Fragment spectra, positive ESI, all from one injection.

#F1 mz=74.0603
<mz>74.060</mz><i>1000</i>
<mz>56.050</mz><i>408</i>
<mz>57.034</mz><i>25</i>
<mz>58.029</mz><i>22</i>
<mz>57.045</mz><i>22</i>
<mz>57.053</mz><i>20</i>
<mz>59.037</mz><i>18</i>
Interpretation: Ion C3H8NO+, likely [M+H]+ of C3H7NO; structure open. Eluted at 339 s.
Annotated peaks: 74.060: precursor; 58.029: C2H4NO+; 57.034: C3H5O+; 56.050: C3H6N+
Chance of each structure for C3H7NO [M+H]+: 42% Aminoacetone, CC(=O)CN; 6% Acetone oxime, CC(C)=NO; 3% N-Methylacetamide, CNC(C)=O; 3% 3-Aminopropanal, NCCC=O; 46% not listed

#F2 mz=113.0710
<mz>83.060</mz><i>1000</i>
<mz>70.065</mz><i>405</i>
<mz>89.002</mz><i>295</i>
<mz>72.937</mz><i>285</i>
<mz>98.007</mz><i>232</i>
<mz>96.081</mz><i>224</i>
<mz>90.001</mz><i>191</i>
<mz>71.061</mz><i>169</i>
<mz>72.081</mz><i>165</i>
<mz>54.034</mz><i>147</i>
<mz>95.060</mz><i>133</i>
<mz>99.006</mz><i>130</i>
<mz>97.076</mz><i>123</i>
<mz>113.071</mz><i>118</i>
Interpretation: Ion C5H9N2O+, likely [M+H]+ of C5H8N2O; structure open. This scan alone may not settle the call. Eluted at 339 s.
Annotated peaks: 113.071: precursor; 95.060: C5H7N2+; 83.060: C4H7N2+; 71.061: C3H7N2+; 70.065: C4H8N+; 54.034: C3H4N+

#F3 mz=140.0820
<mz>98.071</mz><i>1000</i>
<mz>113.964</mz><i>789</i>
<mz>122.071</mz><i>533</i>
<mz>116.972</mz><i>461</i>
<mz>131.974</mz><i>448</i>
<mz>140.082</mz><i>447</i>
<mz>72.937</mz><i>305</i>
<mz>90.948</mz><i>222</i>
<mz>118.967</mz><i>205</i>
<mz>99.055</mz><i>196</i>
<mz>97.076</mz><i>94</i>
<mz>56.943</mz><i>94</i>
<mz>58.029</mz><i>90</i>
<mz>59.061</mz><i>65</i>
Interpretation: Ion C6H10N3O+, likely [M+H]+ of C6H9N3O; structure open. Much of the strong signal is not assigned to this ion. Eluted at 340 s.

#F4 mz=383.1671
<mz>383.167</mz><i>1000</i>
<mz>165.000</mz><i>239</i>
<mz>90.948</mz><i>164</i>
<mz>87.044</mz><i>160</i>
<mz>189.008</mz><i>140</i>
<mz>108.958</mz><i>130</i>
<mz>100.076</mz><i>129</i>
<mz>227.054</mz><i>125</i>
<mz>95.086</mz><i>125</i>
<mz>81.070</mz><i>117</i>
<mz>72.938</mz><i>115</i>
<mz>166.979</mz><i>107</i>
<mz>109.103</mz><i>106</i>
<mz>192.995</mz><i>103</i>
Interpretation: Likely iron adduct ion: FeC14H35N2O4S+. Eluted at 340 s.

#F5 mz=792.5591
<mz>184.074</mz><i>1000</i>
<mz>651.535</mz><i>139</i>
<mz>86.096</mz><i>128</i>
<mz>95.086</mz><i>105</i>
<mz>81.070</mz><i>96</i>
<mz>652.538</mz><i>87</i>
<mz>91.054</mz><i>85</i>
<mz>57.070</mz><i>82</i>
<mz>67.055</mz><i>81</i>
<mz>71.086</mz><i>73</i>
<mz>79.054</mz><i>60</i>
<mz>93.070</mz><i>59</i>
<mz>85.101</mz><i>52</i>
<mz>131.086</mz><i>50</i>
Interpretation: Best ion formula, uncertain: C45H79NO8P+. Eluted at 341 s.
Annotated peaks: 651.535: C43H71O4+; 184.074: C5H15NO4P+; 131.086: C10H11+; 95.086: C7H11+; 93.070: C7H9+; 91.054: C7H7+; 86.096: C5H12N+; 85.101: C6H13+; 81.070: C6H9+; 79.054: C6H7+; 71.086: C5H11+; 67.055: C5H7+; 57.070: C4H9+

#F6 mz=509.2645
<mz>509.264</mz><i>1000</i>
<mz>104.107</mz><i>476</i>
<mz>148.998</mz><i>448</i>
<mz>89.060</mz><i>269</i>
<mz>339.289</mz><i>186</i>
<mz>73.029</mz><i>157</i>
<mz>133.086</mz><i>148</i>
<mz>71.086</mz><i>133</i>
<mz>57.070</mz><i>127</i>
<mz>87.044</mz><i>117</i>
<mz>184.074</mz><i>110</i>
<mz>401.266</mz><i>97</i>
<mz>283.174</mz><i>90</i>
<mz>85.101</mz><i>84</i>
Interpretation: Ion C25H43NaO7P+, likely [M+Na]+ of C25H43O7P; structure open. Eluted at 342 s.
Annotated peaks: 509.264: precursor; 148.998: C2H7NaO4P+; 87.044: C4H7O2+; 85.101: C6H13+; 73.029: C3H5O2+; 71.086: C5H11+; 57.070: C4H9+
Chance of each structure for C25H43O7P [M+Na]+: 16% CCCCCC=CCC=CCC=CCC=CCCCC(=O)OCC(O)COP(=O)(O)OCC (in silico); 84% not listed

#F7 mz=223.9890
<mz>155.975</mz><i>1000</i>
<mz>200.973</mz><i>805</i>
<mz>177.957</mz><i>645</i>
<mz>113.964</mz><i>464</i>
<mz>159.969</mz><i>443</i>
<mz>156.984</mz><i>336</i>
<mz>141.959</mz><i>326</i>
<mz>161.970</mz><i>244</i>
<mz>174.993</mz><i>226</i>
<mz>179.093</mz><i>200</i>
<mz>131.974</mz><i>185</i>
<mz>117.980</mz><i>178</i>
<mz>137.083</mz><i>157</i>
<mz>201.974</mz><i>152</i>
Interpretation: Likely inorganic or metal-containing ion. Eluted at 342 s.

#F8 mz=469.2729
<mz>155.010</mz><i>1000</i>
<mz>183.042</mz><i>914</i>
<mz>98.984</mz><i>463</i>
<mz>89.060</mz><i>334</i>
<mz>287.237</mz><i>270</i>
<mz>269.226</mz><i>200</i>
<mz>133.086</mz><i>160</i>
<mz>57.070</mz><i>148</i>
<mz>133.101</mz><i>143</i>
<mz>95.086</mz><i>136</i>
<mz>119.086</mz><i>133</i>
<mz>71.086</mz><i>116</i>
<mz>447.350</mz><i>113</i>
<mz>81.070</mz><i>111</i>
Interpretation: Best ion formula, uncertain: C25H42O6P+. Another ion of the same compound would help confirm this. Eluted at 343 s.
Annotated peaks: 287.237: C20H31O+; 269.226: C20H29+; 183.042: C5H12O5P+; 155.010: C3H8O5P+; 133.101: C10H13+; 119.086: C9H11+; 98.984: H4O4P+; 95.086: C7H11+; 81.070: C6H9+; 71.086: C5H11+; 57.070: C4H9+

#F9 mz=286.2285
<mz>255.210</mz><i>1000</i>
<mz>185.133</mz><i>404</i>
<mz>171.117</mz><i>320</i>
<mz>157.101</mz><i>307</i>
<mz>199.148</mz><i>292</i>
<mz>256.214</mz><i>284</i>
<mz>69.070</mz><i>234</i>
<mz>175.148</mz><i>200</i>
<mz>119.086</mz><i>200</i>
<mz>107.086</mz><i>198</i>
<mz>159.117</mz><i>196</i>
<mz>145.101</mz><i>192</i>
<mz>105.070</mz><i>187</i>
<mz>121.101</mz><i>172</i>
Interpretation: Low-mass fragments fit 171.117 C13H15+, 159.117 C12H15+, 157.101 C12H13+, 145.101 C11H13+, 121.101 C9H13+, 119.086 C9H11+, 107.086 C8H11+, 105.070 C8H9+, 69.070 C5H9+. Eluted at 343 s.

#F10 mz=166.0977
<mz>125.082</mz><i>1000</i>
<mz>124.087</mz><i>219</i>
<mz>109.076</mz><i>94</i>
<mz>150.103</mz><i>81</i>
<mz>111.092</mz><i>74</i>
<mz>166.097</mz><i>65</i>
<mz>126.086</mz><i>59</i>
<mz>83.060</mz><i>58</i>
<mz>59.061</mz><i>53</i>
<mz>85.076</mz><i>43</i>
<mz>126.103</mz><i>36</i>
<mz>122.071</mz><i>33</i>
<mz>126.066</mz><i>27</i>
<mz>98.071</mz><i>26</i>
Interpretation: Best ion formula, uncertain: C8H12N3O+. Another ion of the same compound would help confirm this. Eluted at 344 s.

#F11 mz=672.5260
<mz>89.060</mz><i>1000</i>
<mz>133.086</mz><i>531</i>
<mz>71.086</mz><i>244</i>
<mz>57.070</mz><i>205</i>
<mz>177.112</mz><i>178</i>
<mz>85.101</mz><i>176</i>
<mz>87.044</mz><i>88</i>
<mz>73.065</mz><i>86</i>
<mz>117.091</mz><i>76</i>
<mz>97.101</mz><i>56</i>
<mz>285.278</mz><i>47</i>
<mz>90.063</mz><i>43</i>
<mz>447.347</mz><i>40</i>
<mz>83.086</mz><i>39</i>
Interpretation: [M+NH4]+ of C34H70O11; a weak lead is CCCCCCCCCCCCCCOCCOCCOCCOCCOCCOCCOCCOCCOCCOCCO or something close to it. Eluted at 345 s.
Annotated peaks: 285.278: C18H37O2+; 177.112: C8H17O4+; 133.086: C6H13O3+; 117.091: C6H13O2+; 97.101: C7H13+; 89.060: C4H9O2+; 87.044: C4H7O2+; 85.101: C6H13+; 73.065: C4H9O+; 71.086: C5H11+; 57.070: C4H9+
Chance of each structure for C34H70O11 [M+NH4]+: 59% CCCCCCCCCCCCCCOCCOCCOCCOCCOCCOCCOCCOCCOCCOCCO; 41% not listed

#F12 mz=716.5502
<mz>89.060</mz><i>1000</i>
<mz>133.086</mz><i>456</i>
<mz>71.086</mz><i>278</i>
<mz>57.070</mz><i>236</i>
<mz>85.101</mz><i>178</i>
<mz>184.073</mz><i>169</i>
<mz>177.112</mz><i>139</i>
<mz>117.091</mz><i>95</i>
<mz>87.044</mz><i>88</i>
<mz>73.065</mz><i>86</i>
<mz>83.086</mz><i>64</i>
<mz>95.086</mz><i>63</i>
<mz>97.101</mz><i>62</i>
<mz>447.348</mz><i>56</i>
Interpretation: [M+NH4]+ of C36H74O12; a weak lead is CCCCCCCCCCCCCCOCCOCCOCCOCCOCCOCCOCCOCCOCCOCCOCCO or something close to it. Eluted at 345 s.
Annotated peaks: 177.112: C8H17O4+; 133.086: C6H13O3+; 117.091: C6H13O2+; 97.101: C7H13+; 95.086: C7H11+; 89.060: C4H9O2+; 87.044: C4H7O2+; 85.101: C6H13+; 83.086: C6H11+; 73.065: C4H9O+; 71.086: C5H11+; 57.070: C4H9+
Chance of each structure for C36H74O12 [M+NH4]+: 55% CCCCCCCCCCCCCCOCCOCCOCCOCCOCCOCCOCCOCCOCCOCCOCCO; 45% not listed

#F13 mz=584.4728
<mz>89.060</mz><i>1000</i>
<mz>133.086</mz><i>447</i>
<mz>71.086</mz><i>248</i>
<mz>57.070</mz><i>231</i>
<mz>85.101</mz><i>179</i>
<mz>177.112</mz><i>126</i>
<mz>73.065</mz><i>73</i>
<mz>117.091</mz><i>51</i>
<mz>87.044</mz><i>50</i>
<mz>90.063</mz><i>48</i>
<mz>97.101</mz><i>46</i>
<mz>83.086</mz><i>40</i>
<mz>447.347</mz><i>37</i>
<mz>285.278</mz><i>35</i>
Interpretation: [M+NH4]+ of C30H62O9; a weak lead is CCCCCCCCCCCCCCOCCOCCOCCOCCOCCOCCOCCOCCO or something close to it. Likely class: Organooxygen compounds. Eluted at 346 s.
Annotated peaks: 177.112: C8H17O4+; 133.086: C6H13O3+; 117.091: C6H13O2+; 97.101: C7H13+; 89.060: C4H9O2+; 87.044: C4H7O2+; 85.101: C6H13+; 73.065: C4H9O+; 71.086: C5H11+; 57.070: C4H9+
Chance of each structure for C30H62O9 [M+NH4]+: 50% CCCCCCCCCCCCCCOCCOCCOCCOCCOCCOCCOCCOCCO; 50% not listed

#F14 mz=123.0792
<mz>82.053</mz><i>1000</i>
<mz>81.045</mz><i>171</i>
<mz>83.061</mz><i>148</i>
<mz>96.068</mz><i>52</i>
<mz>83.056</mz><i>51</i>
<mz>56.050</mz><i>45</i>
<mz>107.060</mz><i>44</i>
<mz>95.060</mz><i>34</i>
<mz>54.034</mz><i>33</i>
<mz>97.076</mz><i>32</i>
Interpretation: Low-mass fragments fit 83.061 C4H7N2+, 81.045 C4H5N2+. Eluted at 346 s.

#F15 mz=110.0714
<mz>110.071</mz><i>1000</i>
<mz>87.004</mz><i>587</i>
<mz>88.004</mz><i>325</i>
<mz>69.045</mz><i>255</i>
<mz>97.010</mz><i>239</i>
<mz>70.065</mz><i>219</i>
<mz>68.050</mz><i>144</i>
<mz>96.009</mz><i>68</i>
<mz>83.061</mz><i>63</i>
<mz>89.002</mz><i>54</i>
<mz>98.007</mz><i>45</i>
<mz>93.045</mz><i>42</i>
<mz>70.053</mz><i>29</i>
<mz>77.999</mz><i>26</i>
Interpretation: Composition C5H8N3+; not identified further. This scan alone may not settle the call. Eluted at 347 s.

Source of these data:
Sample origin: Mus musculus
Acquired on: Q-Exactive
Preparation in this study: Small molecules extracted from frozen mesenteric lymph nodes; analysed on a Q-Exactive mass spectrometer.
Time: 8 weeks
Treatment: room air control
Material: mesenteric lymph node
Latitude and longitude as deposited: 32.84 N, 117.26 W
Genotype: LDLR knockout
Medium: high-fat diet
Project: Mouse Mesenteric Lymph Node Metabolites
